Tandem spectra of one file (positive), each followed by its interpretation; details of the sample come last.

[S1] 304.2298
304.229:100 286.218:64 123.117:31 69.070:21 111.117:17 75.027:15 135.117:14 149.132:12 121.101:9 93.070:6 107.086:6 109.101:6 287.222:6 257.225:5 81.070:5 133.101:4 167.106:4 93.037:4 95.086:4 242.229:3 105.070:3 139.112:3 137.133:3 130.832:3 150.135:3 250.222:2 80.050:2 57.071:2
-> Fragments with one fitting formula: 111.117 C8H15+, 95.086 C7H11+, 93.070 C7H9+, 81.070 C6H9+, 69.070 C5H9+. tR 11.6 min.

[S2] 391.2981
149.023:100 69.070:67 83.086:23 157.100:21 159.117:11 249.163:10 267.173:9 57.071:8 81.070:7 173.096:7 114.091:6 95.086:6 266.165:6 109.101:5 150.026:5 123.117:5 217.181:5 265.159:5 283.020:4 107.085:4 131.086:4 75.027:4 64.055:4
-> The ion is C28H39O+. This ion alone may not settle the call. (p = 0.94). tR 11.6 min.
Assigned peaks: 267.173 C19H23O+; 265.159 C19H21O+; 249.163 C19H21+; 173.096 C12H13O+; 159.117 C12H15+; 157.100 C12H13+; 131.086 C10H11+; 123.117 C9H15+; 109.101 C8H13+; 107.085 C8H11+; 95.086 C7H11+; 83.086 C6H11+; 81.070 C6H9+; 69.070 C5H9+; 57.071 C4H9+

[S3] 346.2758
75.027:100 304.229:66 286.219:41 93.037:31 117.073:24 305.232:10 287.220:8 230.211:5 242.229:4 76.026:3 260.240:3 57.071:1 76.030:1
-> Neutral losses: C3H6 to 304.229. Tentative formulas, best first: C19H40NO2S+ 0.13. tR 11.6 min.

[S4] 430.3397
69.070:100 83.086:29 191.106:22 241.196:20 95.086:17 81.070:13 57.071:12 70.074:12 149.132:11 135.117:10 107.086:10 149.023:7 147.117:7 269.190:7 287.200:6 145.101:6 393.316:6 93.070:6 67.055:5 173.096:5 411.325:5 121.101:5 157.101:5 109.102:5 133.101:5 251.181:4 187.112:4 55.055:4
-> Fragments with one fitting formula: 149.132 C11H17+, 147.117 C11H15+, 145.101 C11H13+, 135.117 C10H15+, 95.086 C7H11+, 93.070 C7H9+, 83.086 C6H11+, 81.070 C6H9+, 69.070 C5H9+. tR 11.6 min.

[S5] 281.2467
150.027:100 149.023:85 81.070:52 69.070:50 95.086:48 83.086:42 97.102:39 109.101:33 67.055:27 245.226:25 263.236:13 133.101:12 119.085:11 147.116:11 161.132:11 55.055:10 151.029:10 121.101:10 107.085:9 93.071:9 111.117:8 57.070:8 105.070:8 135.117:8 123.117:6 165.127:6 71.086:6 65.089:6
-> The ion is C18H33O2+. (p = 1.00). tR 11.7 min.
Assigned peaks: 263.236 C18H31O+ (H2O lost); 245.226 C18H29+ (2 H2O lost); 165.127 C11H17O+; 147.116 C11H15+; 135.117 C10H15+; 133.101 C10H13+; 123.117 C9H15+; 121.101 C9H13+; 119.085 C9H11+; 111.117 C8H15+; 109.101 C8H13+; 107.085 C8H11+; 105.070 C8H9+; 97.102 C7H13+; 95.086 C7H11+; 93.071 C7H9+; 83.086 C6H11+; 81.070 C6H9+; 71.086 C5H11+; 69.070 C5H9+; 67.055 C5H7+; 57.070 C4H9+; 55.055 C4H7+

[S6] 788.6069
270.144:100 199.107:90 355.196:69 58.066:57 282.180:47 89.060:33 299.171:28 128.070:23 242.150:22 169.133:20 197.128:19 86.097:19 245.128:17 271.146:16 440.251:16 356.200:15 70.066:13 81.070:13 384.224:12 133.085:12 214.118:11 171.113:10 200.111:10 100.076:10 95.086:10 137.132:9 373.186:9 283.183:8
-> The ion is C40H86NO13+. A better scan would help confirm this. tR 11.7 min.

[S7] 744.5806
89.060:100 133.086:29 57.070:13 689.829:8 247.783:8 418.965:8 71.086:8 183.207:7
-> [M+NH4]+ of C38H78O12; a weak lead is CCCCCCCCCCCCCCCCOCCOCCOCCOCCOCCOCCOCCOCCOCCOCCOCCO or something close to it. (p = 0.62). tR 11.7 min.
Assigned peaks: 133.086 C6H13O3+; 89.060 C4H9O2+; 71.086 C5H11+; 57.070 C4H9+
Structure candidates for C38H78O12 [M+NH4]+, most likely first: CCCCCCCCCCCCCCCCOCCOCCOCCOCCOCCOCCOCCOCCOCCOCCOCCO (62%); none of these (38%)

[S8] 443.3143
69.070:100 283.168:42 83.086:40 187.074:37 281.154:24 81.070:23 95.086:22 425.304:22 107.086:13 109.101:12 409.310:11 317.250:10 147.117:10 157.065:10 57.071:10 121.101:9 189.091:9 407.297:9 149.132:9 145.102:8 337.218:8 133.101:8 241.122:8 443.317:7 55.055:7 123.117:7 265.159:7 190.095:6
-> Likely formula C28H42O4 ([M+H]+, ion C28H43O4+). (p = 0.88). tR 11.8 min.
Assigned peaks: 443.317 C28H43O4+ precursor; 425.304 C28H41O3+ (H2O lost); 241.122 C16H17O2+; 189.091 C12H13O2+; 187.074 C12H11O2+; 157.065 C11H9O+; 149.132 C11H17+; 147.117 C11H15+; 145.102 C11H13+; 133.101 C10H13+; 123.117 C9H15+; 121.101 C9H13+; 109.101 C8H13+; 107.086 C8H11+; 95.086 C7H11+; 83.086 C6H11+; 81.070 C6H9+; 69.070 C5H9+; 57.071 C4H9+; 55.055 C4H7+

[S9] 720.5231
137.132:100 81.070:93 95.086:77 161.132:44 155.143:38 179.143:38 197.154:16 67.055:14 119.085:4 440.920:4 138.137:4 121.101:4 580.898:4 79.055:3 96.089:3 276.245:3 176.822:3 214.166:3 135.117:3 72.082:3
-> Tentative formulas, best first: C38H74NO11+ 0.58. Assuming C38H74NO11+: fragment formulas: 197.154 C12H21O2+, 179.143 C12H19O+, 161.132 C12H17+, 155.143 C10H19O+, 137.132 C10H17+, 119.085 C9H11+, 95.086 C7H11+, 81.070 C6H9+, 67.055 C5H7+. tR 11.8 min.

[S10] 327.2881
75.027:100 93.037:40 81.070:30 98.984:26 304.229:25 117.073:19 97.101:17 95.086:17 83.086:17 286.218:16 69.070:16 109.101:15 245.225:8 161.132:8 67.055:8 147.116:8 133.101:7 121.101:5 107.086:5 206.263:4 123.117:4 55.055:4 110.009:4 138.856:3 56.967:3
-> Fragments with one fitting formula: 121.101 C9H13+, 109.101 C8H13+, 97.101 C7H13+, 95.086 C7H11+, 83.086 C6H11+, 81.070 C6H9+, 69.070 C5H9+, 67.055 C5H7+. tR 12.0 min.

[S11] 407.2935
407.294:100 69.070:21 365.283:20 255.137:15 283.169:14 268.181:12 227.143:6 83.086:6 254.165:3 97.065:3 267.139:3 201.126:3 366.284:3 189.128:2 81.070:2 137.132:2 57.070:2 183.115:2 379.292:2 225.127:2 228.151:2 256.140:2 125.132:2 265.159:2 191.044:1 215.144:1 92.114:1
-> Likely formula C28H38O2 ([M+H]+, ion C28H39O2+). (p = 0.74). tR 12.0 min.
Assigned peaks: 407.294 C28H39O2+ precursor; 365.283 C26H37O+ (C2H2O lost); 283.169 C19H23O2+; 267.139 C18H19O2+; 265.159 C19H21O+; 255.137 C17H19O2+; 254.165 C18H22O+•; 227.143 C16H19O+; 225.127 C16H17O+; 189.128 C13H17O+; 137.132 C10H17+; 125.132 C9H17+; 97.065 C6H9O+; 83.086 C6H11+; 81.070 C6H9+; 69.070 C5H9+; 57.070 C4H9+
Structure candidates for C28H38O2 [M+H]+, most likely first: gymnasterone D, CC(C)C(C)C=CC(C)C1CC(=O)C2=C3C=CC4=CC(=O)CCC4(C)C3CCC21C (22%); none of these (78%)

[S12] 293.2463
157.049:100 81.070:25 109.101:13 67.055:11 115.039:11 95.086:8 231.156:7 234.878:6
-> Best ion formula, uncertain: C19H33O2+. Some main peaks are unassigned, so the spectrum may be mixed. tR 12.0 min.

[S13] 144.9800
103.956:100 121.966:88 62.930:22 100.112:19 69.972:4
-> Reads as inorganic or metal-containing ion. (p = 0.80). tR 12.1 min.

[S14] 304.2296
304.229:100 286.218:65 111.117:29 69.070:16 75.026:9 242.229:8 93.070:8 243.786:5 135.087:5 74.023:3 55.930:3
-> Fragments with one fitting formula: 111.117 C8H15+, 93.070 C7H9+, 74.023 C2H4NO2+, 69.070 C5H9+. tR 12.1 min.

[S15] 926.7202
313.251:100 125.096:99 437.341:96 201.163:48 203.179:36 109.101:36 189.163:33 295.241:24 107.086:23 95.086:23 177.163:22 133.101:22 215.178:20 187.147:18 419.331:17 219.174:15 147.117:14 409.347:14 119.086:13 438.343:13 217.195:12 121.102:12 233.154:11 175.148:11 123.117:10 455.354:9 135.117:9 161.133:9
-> Best ion formula, uncertain: C60H96NO6+. (p = 0.59). tR 12.2 min.
Assigned peaks: 437.341 C30H45O2+; 419.331 C30H43O+; 409.347 C29H45O+; 313.251 C22H33O+; 295.241 C22H31+; 233.154 C15H21O2+; 219.174 C15H23O+; 217.195 C16H25+; 203.179 C15H23+; 201.163 C15H21+; 189.163 C14H21+; 187.147 C14H19+; 177.163 C13H21+; 175.148 C13H19+; 161.133 C12H17+; 147.117 C11H15+; 135.117 C10H15+; 133.101 C10H13+; 125.096 C8H13O+; 123.117 C9H15+; 121.102 C9H13+; 119.086 C9H11+; 109.101 C8H13+; 107.086 C8H11+; 95.086 C7H11+

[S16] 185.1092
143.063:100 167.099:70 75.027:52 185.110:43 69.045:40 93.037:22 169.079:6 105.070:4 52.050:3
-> Neutral losses: H2O to 167.099, C3H6 to 143.063. Fragments with one fitting formula: 69.045 C3H5N2+. tR 12.2 min.

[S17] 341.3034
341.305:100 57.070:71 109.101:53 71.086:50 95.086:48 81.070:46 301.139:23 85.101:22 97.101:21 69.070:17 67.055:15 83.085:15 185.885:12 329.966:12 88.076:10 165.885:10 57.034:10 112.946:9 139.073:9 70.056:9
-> Probably MG 18:0, C21H42O4, as [M+H-H2O]+. (p = 0.78). tR 12.2 min.
Assigned peaks: 341.305 C21H41O3+ precursor; 109.101 C8H13+; 97.101 C7H13+; 95.086 C7H11+; 85.101 C6H13+; 83.085 C6H11+; 81.070 C6H9+; 71.086 C5H11+; 69.070 C5H9+; 67.055 C5H7+; 57.070 C4H9+; 57.034 C3H5O+

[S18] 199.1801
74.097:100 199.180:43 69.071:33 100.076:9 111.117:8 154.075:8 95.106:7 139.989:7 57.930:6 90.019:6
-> Likely formula C11H22N2O ([M+H]+, ion C11H23N2O+). (p = 0.88). tR 12.4 min.
Assigned peaks: 199.180 C11H23N2O+ precursor; 111.117 C8H15+ (C3H8N2O lost); 100.076 C5H10NO+ (C6H13N lost); 74.097 C4H12N+; 69.071 C5H9+
Structure candidates for C11H22N2O [M+H]+, most likely first: 3-cyclohexyl-1,1-diethylurea, CCN(CC)C(=O)NC1CCCCC1 (21%); none of these (79%)

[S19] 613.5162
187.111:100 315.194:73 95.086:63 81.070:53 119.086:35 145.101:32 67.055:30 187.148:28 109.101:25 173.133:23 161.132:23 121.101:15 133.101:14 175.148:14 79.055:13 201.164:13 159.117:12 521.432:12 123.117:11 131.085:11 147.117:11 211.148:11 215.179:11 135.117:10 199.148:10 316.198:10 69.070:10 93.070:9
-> Tentatively the lipid FA 18:3 ethyl ester (C20H34O2, [2M+H]+). This ion alone may not settle the call. (p = 0.57). tR 12.4 min.
Assigned peaks: 315.194 C20H27O3+; 215.179 C16H23+; 211.148 C16H19+; 201.164 C15H21+; 199.148 C15H19+; 187.148 C14H19+; 187.111 C13H15O+; 175.148 C13H19+; 173.133 C13H17+; 161.132 C12H17+; 159.117 C12H15+; 147.117 C11H15+; 145.101 C11H13+; 135.117 C10H15+; 133.101 C10H13+; 131.085 C10H11+; 123.117 C9H15+; 121.101 C9H13+; 119.086 C9H11+; 109.101 C8H13+; 95.086 C7H11+; 93.070 C7H9+; 81.070 C6H9+; 79.055 C6H7+; 69.070 C5H9+; 67.055 C5H7+

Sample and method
Listed for the study as a whole: Bacteria, Fungi
Instrument: Q Exactive Plus
This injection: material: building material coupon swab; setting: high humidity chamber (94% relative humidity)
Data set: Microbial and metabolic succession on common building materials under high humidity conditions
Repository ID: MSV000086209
